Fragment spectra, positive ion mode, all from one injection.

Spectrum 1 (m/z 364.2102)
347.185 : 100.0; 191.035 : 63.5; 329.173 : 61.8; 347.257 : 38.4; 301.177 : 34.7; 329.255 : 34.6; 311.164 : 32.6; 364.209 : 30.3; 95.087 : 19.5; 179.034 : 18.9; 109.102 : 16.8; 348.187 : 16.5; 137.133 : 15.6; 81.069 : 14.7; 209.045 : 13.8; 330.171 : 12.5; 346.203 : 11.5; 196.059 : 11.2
Best ion formula, uncertain: C20H30NO5+. This scan alone may not settle the call. Eluted at 266 s.

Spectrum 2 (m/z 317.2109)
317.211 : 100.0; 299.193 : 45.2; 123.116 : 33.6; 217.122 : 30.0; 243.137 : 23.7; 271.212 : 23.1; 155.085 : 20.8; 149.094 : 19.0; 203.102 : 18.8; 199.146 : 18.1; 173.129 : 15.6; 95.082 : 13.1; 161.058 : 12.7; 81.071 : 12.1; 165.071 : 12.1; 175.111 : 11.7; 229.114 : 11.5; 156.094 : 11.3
Composition C20H29O3+; not identified further. This scan alone may not settle the call. Eluted at 266 s.

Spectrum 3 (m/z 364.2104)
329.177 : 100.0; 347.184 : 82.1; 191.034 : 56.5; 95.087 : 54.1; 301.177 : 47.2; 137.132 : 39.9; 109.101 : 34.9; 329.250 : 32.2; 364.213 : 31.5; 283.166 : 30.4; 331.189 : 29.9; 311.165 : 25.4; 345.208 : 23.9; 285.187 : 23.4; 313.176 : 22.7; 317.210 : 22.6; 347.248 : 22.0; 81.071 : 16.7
Likely formula C20H26O5 ([M+NH4]+, ion C20H30NO5+). Eluted at 272 s.

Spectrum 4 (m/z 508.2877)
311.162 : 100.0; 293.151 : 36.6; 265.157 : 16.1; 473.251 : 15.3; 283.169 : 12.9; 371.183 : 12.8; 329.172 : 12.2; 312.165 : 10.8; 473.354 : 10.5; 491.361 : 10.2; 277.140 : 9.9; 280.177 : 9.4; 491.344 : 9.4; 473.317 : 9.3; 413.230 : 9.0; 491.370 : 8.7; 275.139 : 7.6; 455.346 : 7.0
Likely formula C27H38O8 ([M+NH4]+, ion C27H42NO8+). Much of the strong signal is not assigned to this ion. Eluted at 278 s.

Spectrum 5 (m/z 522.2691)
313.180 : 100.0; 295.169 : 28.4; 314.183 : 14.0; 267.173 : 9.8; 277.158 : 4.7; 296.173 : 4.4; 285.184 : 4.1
No confident formula. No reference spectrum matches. Eluted at 268 s.

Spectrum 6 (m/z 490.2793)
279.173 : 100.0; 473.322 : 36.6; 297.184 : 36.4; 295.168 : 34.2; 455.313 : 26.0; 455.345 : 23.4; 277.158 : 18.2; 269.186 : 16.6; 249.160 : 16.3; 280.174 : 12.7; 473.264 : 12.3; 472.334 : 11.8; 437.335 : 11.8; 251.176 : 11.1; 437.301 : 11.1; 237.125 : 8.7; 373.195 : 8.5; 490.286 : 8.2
Likely formula C27H36O7 ([M+NH4]+, ion C27H40NO7+). Eluted at 278 s.

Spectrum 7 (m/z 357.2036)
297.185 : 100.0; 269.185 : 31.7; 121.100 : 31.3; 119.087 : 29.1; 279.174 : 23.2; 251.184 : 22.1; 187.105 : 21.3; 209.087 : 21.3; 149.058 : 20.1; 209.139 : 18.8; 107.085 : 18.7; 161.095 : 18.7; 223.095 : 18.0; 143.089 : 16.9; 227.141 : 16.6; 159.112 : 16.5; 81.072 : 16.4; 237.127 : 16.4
Best ion formula, uncertain: C22H29O4+. Eluted at 256 s.

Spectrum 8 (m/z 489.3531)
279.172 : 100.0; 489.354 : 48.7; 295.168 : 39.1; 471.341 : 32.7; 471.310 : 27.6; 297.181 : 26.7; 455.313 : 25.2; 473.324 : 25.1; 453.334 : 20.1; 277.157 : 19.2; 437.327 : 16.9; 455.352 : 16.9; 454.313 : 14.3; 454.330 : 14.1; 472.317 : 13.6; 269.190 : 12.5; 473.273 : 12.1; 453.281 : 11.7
Best ion formula, uncertain: C30H49O5+. This scan alone may not settle the call. Much of the strong signal is not assigned to this ion. Eluted at 277 s.

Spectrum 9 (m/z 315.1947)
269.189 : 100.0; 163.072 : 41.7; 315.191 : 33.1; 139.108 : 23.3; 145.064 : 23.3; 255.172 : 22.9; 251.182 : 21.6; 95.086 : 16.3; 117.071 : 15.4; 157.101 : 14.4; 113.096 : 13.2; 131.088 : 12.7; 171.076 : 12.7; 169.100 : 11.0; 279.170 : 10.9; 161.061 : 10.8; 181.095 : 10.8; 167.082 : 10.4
Composition C20H27O3+; not identified further. Eluted at 282 s.

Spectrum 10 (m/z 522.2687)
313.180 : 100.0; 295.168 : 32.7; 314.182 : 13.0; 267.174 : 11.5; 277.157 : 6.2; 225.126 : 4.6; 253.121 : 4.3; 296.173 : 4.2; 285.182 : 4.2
Best ion formula, uncertain: C27H40NO9+. Eluted at 264 s.

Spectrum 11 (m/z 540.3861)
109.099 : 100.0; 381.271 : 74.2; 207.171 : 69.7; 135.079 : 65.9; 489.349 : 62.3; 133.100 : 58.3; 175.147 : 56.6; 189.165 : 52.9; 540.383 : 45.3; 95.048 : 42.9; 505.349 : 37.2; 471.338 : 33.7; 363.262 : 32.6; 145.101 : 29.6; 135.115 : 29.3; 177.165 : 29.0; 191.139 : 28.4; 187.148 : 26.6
Best ion formula, uncertain: C30H54NO7+. This spectrum alone may not be enough to confirm it. Eluted at 279 s.

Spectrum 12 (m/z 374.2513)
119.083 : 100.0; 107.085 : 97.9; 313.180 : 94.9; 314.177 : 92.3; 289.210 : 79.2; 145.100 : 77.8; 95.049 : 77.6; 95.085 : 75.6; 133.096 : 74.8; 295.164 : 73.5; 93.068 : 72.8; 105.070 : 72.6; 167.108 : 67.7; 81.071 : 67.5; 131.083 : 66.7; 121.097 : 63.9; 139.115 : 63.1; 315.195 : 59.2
Best ion formula, uncertain: C19H36NO6+. Eluted at 262 s.

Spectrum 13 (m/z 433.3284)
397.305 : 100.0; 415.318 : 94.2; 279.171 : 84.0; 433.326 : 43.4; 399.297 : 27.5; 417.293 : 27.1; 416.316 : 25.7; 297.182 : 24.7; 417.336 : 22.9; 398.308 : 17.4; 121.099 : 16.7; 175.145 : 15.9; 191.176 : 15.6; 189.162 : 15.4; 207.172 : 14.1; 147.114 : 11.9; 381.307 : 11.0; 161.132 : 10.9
Best ion formula, uncertain: C27H45O4+. This spectrum alone may not be enough to confirm it. Eluted at 277 s.

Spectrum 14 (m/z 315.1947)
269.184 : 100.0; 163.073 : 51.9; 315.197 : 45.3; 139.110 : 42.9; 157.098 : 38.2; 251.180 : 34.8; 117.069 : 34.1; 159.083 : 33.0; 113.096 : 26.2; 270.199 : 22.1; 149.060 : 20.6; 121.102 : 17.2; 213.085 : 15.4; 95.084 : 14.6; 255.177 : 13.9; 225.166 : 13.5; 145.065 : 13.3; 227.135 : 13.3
Composition C20H27O3+; not identified further. This scan alone may not settle the call. Much of the strong signal is not assigned to this ion. Eluted at 281 s.

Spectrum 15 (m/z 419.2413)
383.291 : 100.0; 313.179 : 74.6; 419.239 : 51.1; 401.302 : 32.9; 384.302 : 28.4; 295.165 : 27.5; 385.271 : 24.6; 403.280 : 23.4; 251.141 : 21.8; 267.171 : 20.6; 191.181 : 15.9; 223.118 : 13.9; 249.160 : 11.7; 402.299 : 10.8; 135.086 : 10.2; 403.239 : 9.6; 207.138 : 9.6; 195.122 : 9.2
Best ion formula, uncertain: C24H35O6+. Much of the strong signal is not assigned to this ion. Eluted at 270 s.

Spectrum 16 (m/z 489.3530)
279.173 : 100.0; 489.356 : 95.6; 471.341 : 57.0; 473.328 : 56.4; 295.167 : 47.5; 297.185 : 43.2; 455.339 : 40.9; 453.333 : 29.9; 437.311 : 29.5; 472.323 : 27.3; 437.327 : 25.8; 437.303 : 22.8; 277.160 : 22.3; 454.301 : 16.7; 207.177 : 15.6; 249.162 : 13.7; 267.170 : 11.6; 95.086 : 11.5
Mass differences fit H2O to 471.341, 2 H2O to 453.333. No confident formula. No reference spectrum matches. Eluted at 273 s.

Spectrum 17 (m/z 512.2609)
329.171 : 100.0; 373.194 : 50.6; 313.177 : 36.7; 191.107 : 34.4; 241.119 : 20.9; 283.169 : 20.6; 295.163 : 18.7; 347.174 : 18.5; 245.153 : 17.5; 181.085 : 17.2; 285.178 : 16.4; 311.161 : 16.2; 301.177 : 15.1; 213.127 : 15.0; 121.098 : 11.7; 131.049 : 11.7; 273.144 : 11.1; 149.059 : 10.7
Best ion formula, uncertain: C27H39NNaO7+. Another ion of the same compound would help confirm this. (p = 0.65). Eluted at 282 s.
Peaks: 149.059 = C9H9O2+; 181.085 = C10H13O3+; 213.127 = C15H17O+; 241.119 = C14H18NaO2+; 273.144 = C15H22NaO3+; 313.177 = C20H25O3+

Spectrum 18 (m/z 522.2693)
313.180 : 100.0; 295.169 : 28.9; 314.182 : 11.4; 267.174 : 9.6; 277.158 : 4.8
Best ion formula, uncertain: C27H40NO9+. Eluted at 267 s.

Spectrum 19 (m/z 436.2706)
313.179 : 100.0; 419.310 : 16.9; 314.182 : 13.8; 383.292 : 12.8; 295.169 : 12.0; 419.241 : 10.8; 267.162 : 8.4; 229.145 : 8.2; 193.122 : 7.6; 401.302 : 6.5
Candidate ion formulas, none certain: C24H39ClN3O2+, score 0.50. The first would be C24H38ClN3O2 as [M+H]+. If C24H39ClN3O2+: main product ions: 419.241 C24H36ClN2O2+, 229.145 C12H22ClN2+. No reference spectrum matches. Eluted at 271 s.

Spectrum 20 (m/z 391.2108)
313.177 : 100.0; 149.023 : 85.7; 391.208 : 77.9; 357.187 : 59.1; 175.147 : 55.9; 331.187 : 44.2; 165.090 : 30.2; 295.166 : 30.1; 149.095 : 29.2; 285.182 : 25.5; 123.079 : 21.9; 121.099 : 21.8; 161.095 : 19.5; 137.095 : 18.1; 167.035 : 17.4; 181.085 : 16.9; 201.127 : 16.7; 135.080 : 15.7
Low-mass fragments fit 149.095 C10H13O+, 137.095 C9H13O+, 135.080 C9H11O+. No confident formula. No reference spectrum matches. Eluted at 277 s.

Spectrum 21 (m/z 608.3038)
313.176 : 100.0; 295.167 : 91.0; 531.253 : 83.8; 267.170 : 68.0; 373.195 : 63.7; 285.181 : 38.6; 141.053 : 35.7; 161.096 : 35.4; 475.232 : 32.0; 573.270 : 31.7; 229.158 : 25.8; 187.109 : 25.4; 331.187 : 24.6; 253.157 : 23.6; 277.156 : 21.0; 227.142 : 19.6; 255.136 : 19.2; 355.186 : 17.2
Composition C31H46NO11+; not identified further. Likely class: Prenol lipids. (p = 1.00). Eluted at 280 s.
Peaks: 161.096 = C11H13O+; 227.142 = C16H19O+; 229.158 = C16H21O+; 253.157 = C18H21O+; 255.136 = C17H19O2+; 277.156 = C20H21O+; 295.167 = C20H23O2+; 331.187 = C20H27O4+; 355.186 = C22H27O4+; 475.232 = C29H33NO5+•; 531.253 = C29H39O9+

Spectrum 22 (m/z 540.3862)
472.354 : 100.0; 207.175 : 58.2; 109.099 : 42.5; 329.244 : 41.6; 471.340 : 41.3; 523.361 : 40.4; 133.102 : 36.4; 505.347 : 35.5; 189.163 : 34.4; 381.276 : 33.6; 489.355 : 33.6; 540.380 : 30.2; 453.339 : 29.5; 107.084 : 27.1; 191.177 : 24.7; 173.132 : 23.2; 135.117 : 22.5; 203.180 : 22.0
Mass differences fit H2O + NH3 to 505.347. Low-mass fragments fit 107.084 C8H11+. No confident formula. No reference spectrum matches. Eluted at 265 s.

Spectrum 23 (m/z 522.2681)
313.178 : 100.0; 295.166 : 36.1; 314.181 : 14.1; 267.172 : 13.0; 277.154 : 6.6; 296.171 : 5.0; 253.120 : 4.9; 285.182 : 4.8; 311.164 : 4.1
Best ion formula, uncertain: C27H40NO9+. (p = 0.53). Eluted at 262 s.
Peaks: 253.120 = C17H17O2+; 267.172 = C19H23O+; 285.182 = C19H25O2+; 295.166 = C20H23O2+; 313.178 = C20H25O3+

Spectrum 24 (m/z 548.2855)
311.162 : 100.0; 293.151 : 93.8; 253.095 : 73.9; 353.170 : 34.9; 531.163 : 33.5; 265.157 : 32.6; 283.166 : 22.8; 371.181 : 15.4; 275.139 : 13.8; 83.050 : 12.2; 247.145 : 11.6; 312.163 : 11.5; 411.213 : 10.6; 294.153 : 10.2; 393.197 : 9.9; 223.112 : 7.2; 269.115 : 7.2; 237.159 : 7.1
Likely formula C29H38O9 ([M+NH4]+, ion C29H42NO9+). Likely class: Prenol lipids. (p = 0.90). Eluted at 281 s.
Peaks: 83.050 = C5H7O+; 265.157 = C19H21O+; 269.115 = C17H17O3+; 283.166 = C19H23O2+; 293.151 = C20H21O2+; 311.162 = C20H23O3+; 371.181 = C22H27O5+; 411.213 = C25H31O5+

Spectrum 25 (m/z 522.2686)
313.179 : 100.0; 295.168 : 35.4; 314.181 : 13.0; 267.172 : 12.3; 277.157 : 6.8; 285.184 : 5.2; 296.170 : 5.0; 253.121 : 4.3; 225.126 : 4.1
Best ion formula, uncertain: C27H40NO9+. (p = 0.53). Eluted at 259 s.
Peaks: 225.126 = C16H17O+; 253.121 = C17H17O2+; 267.172 = C19H23O+; 277.157 = C20H21O+; 285.184 = C19H25O2+; 295.168 = C20H23O2+; 313.179 = C20H25O3+

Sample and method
Organism or sample type: Euphorbia abdelkuri
Instrument: maXis
Run details: setting: botanical garden greenhouse; material: whole plant, pooled specimens; method: LC-MS/MS reverse phase C18, ESI positive, qTOF maXis II; extract: ethyl acetate then acetonitrile
Dataset: Metabolomic profiles of 43 Euphorbia species
Keywords: Euphorbia, LC-MS
Accession: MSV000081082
